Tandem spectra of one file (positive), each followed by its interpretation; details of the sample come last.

{"title": "S1", "precursorCharge": "1+", "parentMz": 419.2528, "masses": [333.2159, 289.1897, 228.1586, 122.0596, 113.0593, 105.0331], "heights": [30, 188, 13, 11, 1000, 194], "ion": ["", "C17H25N2O2+", "", "", "C6H9O2+", "C7H5O+"]}
Tentative composition C23H35N2O5+. Eluted at 4.6 min.
Structure candidates for C23H34N2O5 [M+H]+, most likely first: CCCCOC(=O)CCN1CCC(C(=O)OC)(N(C(=O)CC)c2ccccc2)CC1 (20%); other (80%)

{"title": "S2", "precursorCharge": "1+", "parentMz": 529.3101, "masses": [385.2320, 273.1796, 255.1693, 173.0955, 171.1010, 168.1378, 143.0698, 131.0698, 127.0748, 113.0593, 99.0801, 88.0390, 87.0438, 85.0646], "heights": [117, 35, 146, 17, 1000, 25, 23, 17, 74, 882, 29, 41, 36, 12], "ion": ["C19H33N2O6+", "", "C13H23N2O3+", "", "C9H15O3+", "", "", "", "C7H11O2+", "C6H9O2+", "", "C3H6NO2+", "", ""]}
Tentative composition C26H45N2O9+. Eluted at 4.7 min.

{"title": "S3", "precursorCharge": "1+", "parentMz": 546.3363, "masses": [455.2043, 437.1942, 385.2319, 333.1467, 305.1517, 293.1366, 277.1420, 275.1263, 265.1422, 259.1315, 255.1693, 247.1319, 227.0906, 219.1008, 209.1163, 201.0901, 191.1058, 173.0954, 171.1009, 163.0746, 161.0954, 159.0646, 145.0640, 143.0697, 135.0798, 113.0592, 107.0486, 103.0386, 87.0438, 85.0282], "heights": [11, 18, 17, 15, 13, 93, 116, 32, 49, 20, 18, 17, 12, 28, 99, 105, 147, 271, 76, 10, 17, 236, 11, 1000, 145, 79, 10, 10, 37, 37], "ion": ["", "", "", "", "", "C16H21O5+", "C16H21O4+", "", "C15H21O4+", "", "", "", "", "", "C12H17O3+", "C13H13O2+", "C12H15O2+", "C12H13O+", "C9H15O3+", "", "", "C7H11O4+", "", "C7H11O3+", "C9H11O+", "C6H9O2+", "", "", "", ""]}
C26H48N3O9+; most likely C26H44N2O9 as [M+NH4]+. No structure assigned. Likely class: Carboxylic acids and derivatives. Another ion of the same compound would help confirm this. Eluted at 4.7 min.

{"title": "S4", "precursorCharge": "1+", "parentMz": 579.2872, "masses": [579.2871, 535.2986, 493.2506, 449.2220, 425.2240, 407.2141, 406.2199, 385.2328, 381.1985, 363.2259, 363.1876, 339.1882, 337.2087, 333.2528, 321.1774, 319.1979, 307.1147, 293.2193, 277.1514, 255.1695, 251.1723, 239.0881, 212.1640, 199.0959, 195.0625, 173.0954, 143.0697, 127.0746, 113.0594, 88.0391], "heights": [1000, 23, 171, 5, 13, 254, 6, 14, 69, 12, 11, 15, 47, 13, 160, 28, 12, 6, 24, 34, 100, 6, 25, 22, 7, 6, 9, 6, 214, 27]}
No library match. No formula scored well. Low-mass fragments fit 113.0594 C6H9O2+, 88.0391 C3H6NO2+. Eluted at 4.6 min.

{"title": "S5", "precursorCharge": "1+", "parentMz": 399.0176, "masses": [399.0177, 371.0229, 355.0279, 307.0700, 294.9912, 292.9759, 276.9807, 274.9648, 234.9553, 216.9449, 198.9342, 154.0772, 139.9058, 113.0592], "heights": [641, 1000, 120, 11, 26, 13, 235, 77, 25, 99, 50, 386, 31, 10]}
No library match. No formula scored well. Precursor loses CO to 371.0229, CO2 to 355.0279. Eluted at 4.7 min.

{"title": "S6", "precursorCharge": "1+", "parentMz": 485.2841, "masses": [485.2842, 467.2737, 317.2058, 273.1797, 257.1373, 255.1693, 229.1903, 213.1113, 212.1638, 195.1009, 185.1640, 185.1166, 168.1377, 167.1061, 151.0749, 143.0697, 142.1586, 141.0905, 133.0643, 127.0749, 123.0800, 113.0593, 107.0851, 98.0960, 95.0852, 88.0391], "heights": [182, 21, 91, 156, 90, 1000, 158, 164, 138, 98, 10, 46, 62, 75, 39, 16, 107, 37, 20, 22, 114, 78, 16, 12, 47, 116], "ion": ["C24H41N2O8+ precursor", "", "C15H29N2O5+", "C13H25N2O4+", "C13H21O5+", "C13H23N2O3+", "C12H25N2O2+", "C11H17O4+", "C12H22NO2+", "C11H15O3+", "", "C10H17O3+", "C10H18NO+", "C10H15O2+", "", "", "C9H20N+", "", "", "", "C8H11O+", "C6H9O2+", "", "", "C7H11+", "C3H6NO2+"]}
Tentative composition C24H41N2O8+. Eluted at 4.6 min.

{"title": "S7", "precursorCharge": "1+", "parentMz": 481.2506, "masses": [481.2491, 437.2605, 407.2139, 395.2141, 393.2344, 381.1985, 377.1741, 363.2248, 339.1884, 337.2085, 323.1938, 321.1774, 319.1979, 307.1975, 293.2188, 277.1508, 255.1691, 251.1721, 249.1925, 245.1164, 227.1060, 212.1635, 207.1011, 191.1062, 185.0955, 173.0955, 169.1217, 161.0957, 149.0592, 143.0698, 135.0799, 113.0593, 111.0437, 101.0594, 88.0391, 87.0439], "heights": [1000, 27, 144, 211, 34, 125, 7, 10, 11, 64, 6, 102, 19, 8, 10, 17, 19, 130, 8, 74, 58, 12, 6, 9, 9, 24, 18, 5, 46, 30, 13, 158, 10, 31, 13, 17], "ion": ["C22H38N2NaO8+ precursor", "C21H38N2NaO6+ loss of CO2", "C19H32N2NaO6+ loss of C3H6O2", "C18H32N2NaO6+ loss of C4H6O2", "C19H34N2NaO5+ loss of C3H4O3", "C17H30N2NaO6+", "", "C18H32N2NaO4+", "C15H28N2NaO5+", "C16H30N2NaO4+", "", "C15H26N2NaO4+", "C16H28N2NaO3+", "", "C15H30N2NaO2+", "C13H22N2NaO3+", "C13H23N2O3+", "C12H24N2NaO2+", "", "C15H17O3+", "C15H15O2+", "C12H22NO2+", "", "C12H15O2+", "C13H13O+", "C12H13O+", "C10H17O2+", "", "C9H9O2+", "C7H11O3+", "C9H11O+", "C6H9O2+", "C6H7O2+", "C5H9O2+", "C3H6NO2+", "C4H7O2+"]}
C22H38N2NaO8+; most likely C22H38N2O8 as [M+Na]+. No structure assigned. Likely class: Carboxylic acids and derivatives. Eluted at 4.6 min.

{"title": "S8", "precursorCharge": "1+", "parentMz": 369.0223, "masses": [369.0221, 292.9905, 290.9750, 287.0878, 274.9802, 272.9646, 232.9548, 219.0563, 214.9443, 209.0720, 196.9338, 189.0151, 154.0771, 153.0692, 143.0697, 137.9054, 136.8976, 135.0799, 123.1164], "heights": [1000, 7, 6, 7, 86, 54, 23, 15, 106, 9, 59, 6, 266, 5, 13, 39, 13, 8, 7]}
Likely inorganic or metal-containing ion. Eluted at 4.7 min.

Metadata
Species: Homo sapiens
Instrument: Q Exactive
Sample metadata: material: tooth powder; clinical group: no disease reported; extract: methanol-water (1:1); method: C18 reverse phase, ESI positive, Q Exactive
Title: phase2 1000 teeth
Repository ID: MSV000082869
